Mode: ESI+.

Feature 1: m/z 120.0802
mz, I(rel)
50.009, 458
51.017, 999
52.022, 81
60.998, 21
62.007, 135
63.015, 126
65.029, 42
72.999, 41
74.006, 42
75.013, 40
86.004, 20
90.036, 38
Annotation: Tentative composition C8H10N+. Some main peaks are unassigned, so the spectrum may be mixed. tR 1.0 min.

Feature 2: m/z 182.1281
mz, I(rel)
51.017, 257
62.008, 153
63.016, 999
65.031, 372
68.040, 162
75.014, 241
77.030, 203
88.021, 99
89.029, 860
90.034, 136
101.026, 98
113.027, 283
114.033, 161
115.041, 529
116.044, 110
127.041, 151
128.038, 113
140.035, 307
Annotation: Tentative composition C9H16N3O+. This scan alone may not settle the call. Some main peaks are unassigned, so the spectrum may be mixed. tR 1.1 min.

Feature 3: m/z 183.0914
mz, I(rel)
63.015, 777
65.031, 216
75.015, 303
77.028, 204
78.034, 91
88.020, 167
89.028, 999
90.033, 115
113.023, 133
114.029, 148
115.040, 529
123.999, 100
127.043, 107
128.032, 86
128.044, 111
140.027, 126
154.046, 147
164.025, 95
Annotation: Tentative composition C12H11N2+. This scan alone may not settle the call. Some main peaks are unassigned, so the spectrum may be mixed. tR 1.1 min.

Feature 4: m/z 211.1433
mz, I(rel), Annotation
51.023, 419, C4H3+
52.025, 44, 
65.039, 56, C5H5+
66.043, 30, 
68.048, 78, C4H6N+
70.065, 999, C4H8N+
71.068, 175, 
75.026, 22, 
77.038, 465, C6H5+
78.039, 26, 
80.047, 34, 
93.053, 26, 
97.034, 20, 
Annotation: Tentatively Cyclo(proline-leucine), CC(C)CC1NC(=O)C2CCCN2C1=O or a related isomer (C11H18N2O2, [M+H]+). Class: Carboxylic acids and derivatives. (p = 0.52). tR 1.1 min.
Structure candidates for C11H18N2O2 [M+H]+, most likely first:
  Cyclo(proline-leucine), CC(C)CC1NC(=O)C2CCCN2C1=O 52%
  something else 48%

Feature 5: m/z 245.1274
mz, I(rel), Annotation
51.023, 31, 
53.037, 25, 
57.020, 24, 
65.037, 65, C5H5+
68.048, 24, 
70.064, 999, C4H8N+
71.068, 74, 
77.038, 295, C6H5+
78.040, 38, 
91.053, 66, C7H7+
103.054, 110, C8H7+
Annotation: [M+H]+ of C14H16N2O2; probably cyclo(L-Phe-D-Pro), O=C1NC(Cc2ccccc2)C(=O)N2CCCC12 or a near isomer. (p = 0.71). tR 1.2 min.
Structure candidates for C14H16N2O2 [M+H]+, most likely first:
  cyclo(L-Phe-D-Pro), O=C1NC(Cc2ccccc2)C(=O)N2CCCC12 71%
  something else 29%

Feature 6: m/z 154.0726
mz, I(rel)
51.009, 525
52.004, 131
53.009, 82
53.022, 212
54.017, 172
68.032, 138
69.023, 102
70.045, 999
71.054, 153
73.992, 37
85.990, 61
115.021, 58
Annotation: Tentative composition C5H8N5O+. Another ion of the same compound would help confirm this. Some main peaks are unassigned, so the spectrum may be mixed. tR 1.2 min.

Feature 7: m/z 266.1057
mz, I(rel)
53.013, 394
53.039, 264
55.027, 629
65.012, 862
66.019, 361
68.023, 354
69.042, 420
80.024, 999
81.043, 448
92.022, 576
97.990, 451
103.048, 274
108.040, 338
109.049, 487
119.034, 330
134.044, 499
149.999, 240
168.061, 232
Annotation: Low-mass fragments fit 68.023 C2H2N3+, 53.039 C4H5+, 53.013 C2HN2+. No confident formula. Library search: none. tR 1.2 min.

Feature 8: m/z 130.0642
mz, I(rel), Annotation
50.001, 300, C3N+
51.010, 999, 
52.013, 41, 
62.001, 28, 
63.006, 88, 
73.995, 115, 
74.997, 31, 
77.016, 69, 
Annotation: Likely Quinoline, c1ccc2ncccc2c1 (C9H7N, [M+H]+). (p = 0.74). tR 1.3 min.
Structure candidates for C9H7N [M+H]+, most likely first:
  Quinoline, c1ccc2ncccc2c1 74%
  Isoquinoline, c1ccc2cnccc2c1 6%
  something else 20%

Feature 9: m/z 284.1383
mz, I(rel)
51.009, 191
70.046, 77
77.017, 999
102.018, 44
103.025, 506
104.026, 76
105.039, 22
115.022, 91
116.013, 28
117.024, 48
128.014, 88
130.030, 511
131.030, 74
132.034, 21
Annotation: Ion formula C16H18N3O2+; adduct and structure open. This scan alone may not settle the call. Some main peaks are unassigned, so the spectrum may be mixed. tR 1.3 min.

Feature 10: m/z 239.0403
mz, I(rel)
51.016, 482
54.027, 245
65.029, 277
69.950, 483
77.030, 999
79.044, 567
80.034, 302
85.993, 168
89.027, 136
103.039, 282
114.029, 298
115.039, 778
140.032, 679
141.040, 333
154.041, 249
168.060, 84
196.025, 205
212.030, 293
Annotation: Losses from the precursor: HCN to 212.030. Low-mass fragments fit 103.039 C4H7O3+. No confident formula. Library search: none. tR 1.4 min.

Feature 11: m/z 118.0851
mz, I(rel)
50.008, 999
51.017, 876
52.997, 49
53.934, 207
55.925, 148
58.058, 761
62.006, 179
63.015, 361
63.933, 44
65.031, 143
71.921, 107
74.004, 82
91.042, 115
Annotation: Ion formula C5H12NO2+; adduct and structure open. This scan alone may not settle the call. Some main peaks are unassigned, so the spectrum may be mixed. tR 1.4 min.

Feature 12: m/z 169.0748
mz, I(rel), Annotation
51.023, 324, C4H3+
52.017, 42, C3H2N+
62.014, 348, 
63.022, 999, C5H3+
64.029, 59, 
65.037, 541, C5H5+
74.018, 81, 
75.021, 90, 
87.021, 186, 
88.029, 102, 
89.038, 696, C7H5+
90.041, 165, 
112.030, 62, 
114.040, 155, 
115.051, 203, 
116.055, 65, 
122.012, 43, 
140.046, 146, 
Annotation: [M+H]+ of C11H8N2; best candidate, uncertain: Norharman, c1ccc2c(c1)[nH]c1cnccc12. (p = 0.52). tR 1.4 min.
Structure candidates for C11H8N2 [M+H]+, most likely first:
  Norharman, c1ccc2c(c1)[nH]c1cnccc12 52%
  C1=Cc2c[nH]c3cccc(c23)C=N1 4%
  something else 44%

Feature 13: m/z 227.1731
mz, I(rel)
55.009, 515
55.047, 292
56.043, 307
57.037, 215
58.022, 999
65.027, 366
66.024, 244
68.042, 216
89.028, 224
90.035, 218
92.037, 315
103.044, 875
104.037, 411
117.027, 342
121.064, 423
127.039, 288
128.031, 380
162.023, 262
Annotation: Tentative composition C12H23N2O2+. This scan alone may not settle the call. Some main peaks are unassigned, so the spectrum may be mixed. tR 1.4 min.

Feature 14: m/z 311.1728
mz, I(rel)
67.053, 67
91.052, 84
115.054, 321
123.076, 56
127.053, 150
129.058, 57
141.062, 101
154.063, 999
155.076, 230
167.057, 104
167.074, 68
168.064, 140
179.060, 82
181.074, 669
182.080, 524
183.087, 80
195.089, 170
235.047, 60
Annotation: Tentative composition C19H23N2O2+. This scan alone may not settle the call. Some main peaks are unassigned, so the spectrum may be mixed. tR 1.5 min.

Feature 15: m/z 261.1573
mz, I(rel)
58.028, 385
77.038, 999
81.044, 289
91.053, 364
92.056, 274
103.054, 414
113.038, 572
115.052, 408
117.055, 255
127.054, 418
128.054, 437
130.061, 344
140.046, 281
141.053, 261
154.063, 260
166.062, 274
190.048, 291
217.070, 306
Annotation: Tentative composition C15H21N2O2+. This scan alone may not settle the call. Some main peaks are unassigned, so the spectrum may be mixed. tR 1.5 min.

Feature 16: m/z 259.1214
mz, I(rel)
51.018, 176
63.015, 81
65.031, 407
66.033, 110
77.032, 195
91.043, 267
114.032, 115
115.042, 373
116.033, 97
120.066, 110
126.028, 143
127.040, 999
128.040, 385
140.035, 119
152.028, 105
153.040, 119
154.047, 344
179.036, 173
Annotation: Ion formula C18H15N2+; adduct and structure open. This scan alone may not settle the call. Some main peaks are unassigned, so the spectrum may be mixed. tR 1.5 min.

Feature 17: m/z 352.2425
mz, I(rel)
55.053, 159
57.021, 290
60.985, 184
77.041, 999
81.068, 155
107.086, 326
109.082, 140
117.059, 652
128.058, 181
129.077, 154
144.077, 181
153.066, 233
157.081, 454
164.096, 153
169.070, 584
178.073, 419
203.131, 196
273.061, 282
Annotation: Low-mass fragments fit 107.086 C8H11+, 55.053 C4H7+. No confident formula. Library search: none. tR 1.5 min.

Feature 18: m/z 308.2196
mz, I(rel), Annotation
53.037, 110, C4H5+
65.039, 68, C5H5+
77.038, 68, C6H5+
79.053, 53, C6H7+
80.049, 148, C5H6N+
91.053, 62, C7H7+
93.056, 80, 
94.064, 999, C6H8N+
95.069, 135, 
106.064, 46, C7H8N+
108.079, 45, C7H10N+
122.058, 650, C7H8NO+
123.065, 101, 
134.060, 49, C8H8NO+
135.065, 83, 
136.075, 154, C8H10NO+
137.079, 52, 
149.080, 49, 
Annotation: Ion C18H30NO3+, likely [M+H]+ of C18H29NO3; structure open. Class: Pyridines and derivatives. (p = 0.80). tR 1.5 min.
Structure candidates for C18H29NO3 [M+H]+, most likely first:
  1-hydroxy-12-(5-hydroxy-6-methylpyridin-2-yl)dodecan-6-one, Cc1nc(CCCCCCC(=O)CCCCCO)ccc1O 20%
  something else 80%

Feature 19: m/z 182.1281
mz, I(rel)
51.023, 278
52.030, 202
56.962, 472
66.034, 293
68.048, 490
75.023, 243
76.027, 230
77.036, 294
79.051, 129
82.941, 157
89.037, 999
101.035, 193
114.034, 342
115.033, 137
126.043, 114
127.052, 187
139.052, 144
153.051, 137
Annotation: Low-mass fragments fit 66.034 C4H4N+, 51.023 C4H3+. No confident formula. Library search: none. tR 1.6 min.

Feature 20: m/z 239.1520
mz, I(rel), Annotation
76.030, 114, 
77.037, 174, C6H5+
78.041, 129, 
89.036, 132, 
91.051, 80, 
101.039, 218, C8H5+
114.045, 103, 
115.053, 253, C9H7+
127.053, 192, C10H7+
128.048, 419, C9H6N+
128.062, 230, 
129.046, 78, 
140.046, 300, 
141.056, 103, 
152.052, 99, 
154.063, 999, C11H8N+
155.068, 117, 
181.073, 301, 
Annotation: Tentative composition C16H19N2+. (p = 0.66). tR 1.6 min.

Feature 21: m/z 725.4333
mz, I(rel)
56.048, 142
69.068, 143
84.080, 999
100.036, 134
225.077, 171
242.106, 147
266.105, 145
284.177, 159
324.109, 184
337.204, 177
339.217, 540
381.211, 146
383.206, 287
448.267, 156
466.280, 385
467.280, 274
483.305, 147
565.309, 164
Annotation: Low-mass fragments fit 84.080 C5H10N+, 56.048 C3H6N+. Possible markers: 84.080 (lysine or pipecolate immonium). No confident formula. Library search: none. tR 1.6 min.

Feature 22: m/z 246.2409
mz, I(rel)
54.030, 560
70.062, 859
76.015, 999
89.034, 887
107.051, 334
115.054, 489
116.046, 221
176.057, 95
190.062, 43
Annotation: Tentative composition C14H32NO2+. This scan alone may not settle the call. Some main peaks are unassigned, so the spectrum may be mixed. tR 1.6 min.

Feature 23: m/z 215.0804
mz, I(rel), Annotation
51.022, 999, C4H3+
52.022, 140, 
53.000, 79, 
53.037, 450, C4H5+
54.039, 70, 
62.014, 118, 
63.022, 259, C5H3+
64.018, 78, C4H2N+
64.029, 82, 
65.036, 197, 
76.016, 79, 
77.038, 952, C6H5+
78.033, 759, C5H4N+
89.022, 148, 
89.036, 71, C2H5N2O2+
92.034, 63, 
105.044, 69, C6H5N2+
116.034, 118, 
Annotation: Tentative composition C12H11N2O2+. (p = 0.51). tR 1.7 min.

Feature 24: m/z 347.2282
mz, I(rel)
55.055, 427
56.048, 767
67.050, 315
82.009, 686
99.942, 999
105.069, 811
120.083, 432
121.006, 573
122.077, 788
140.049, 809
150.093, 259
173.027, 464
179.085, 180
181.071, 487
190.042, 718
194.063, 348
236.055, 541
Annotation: Low-mass fragments fit 56.048 C3H6N+, 55.055 C4H7+. No confident formula. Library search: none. tR 1.7 min.

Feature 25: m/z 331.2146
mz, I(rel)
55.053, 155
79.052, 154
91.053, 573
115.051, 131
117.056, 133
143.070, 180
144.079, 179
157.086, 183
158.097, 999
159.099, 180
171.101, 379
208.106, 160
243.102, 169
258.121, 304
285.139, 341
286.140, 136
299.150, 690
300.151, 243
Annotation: Tentative composition C23H27N2+. This scan alone may not settle the call. Some main peaks are unassigned, so the spectrum may be mixed. tR 1.7 min.

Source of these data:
Organism: Antarctic bacteria
Mass spectrometer: Agilent QTOF
Study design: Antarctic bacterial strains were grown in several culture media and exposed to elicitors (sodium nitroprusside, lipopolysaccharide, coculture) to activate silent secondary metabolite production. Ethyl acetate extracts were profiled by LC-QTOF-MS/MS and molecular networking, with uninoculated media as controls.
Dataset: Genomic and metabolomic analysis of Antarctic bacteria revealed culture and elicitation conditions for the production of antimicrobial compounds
Keywords: Metabolome, Antarctic, Bacteria
MassIVE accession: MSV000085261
